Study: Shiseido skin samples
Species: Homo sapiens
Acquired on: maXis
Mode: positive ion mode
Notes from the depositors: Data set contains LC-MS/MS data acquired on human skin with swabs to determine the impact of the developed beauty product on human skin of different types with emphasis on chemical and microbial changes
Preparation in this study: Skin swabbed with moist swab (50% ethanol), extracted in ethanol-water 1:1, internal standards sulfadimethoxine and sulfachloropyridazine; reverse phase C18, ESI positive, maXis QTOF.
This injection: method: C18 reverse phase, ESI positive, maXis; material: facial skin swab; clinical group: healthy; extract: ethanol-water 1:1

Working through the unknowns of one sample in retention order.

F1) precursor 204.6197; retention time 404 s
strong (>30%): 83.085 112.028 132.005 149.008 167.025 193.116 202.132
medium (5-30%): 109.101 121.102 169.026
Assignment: No formula scored well. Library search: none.

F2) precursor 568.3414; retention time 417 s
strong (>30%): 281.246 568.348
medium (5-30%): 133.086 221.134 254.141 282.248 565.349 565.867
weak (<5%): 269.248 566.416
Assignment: No formula scored well. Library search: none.

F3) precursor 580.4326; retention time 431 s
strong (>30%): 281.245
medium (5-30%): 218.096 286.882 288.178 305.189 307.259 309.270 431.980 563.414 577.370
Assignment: Ranked ion formulas (unconfirmed): C30H63NO7P+ 0.22. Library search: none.

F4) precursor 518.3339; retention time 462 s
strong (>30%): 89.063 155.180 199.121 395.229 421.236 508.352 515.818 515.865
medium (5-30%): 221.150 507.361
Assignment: Small ions: 155.180 C11H23+. No formula scored well. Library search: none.

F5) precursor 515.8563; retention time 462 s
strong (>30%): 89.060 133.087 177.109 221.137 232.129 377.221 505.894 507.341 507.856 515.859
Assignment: Small ions: 89.060 C4H9O2+. No formula scored well. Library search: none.

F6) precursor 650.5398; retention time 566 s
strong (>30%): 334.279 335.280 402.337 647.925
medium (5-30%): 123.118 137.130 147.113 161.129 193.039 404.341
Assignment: Small ions: 123.118 C9H15+. No formula scored well. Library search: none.
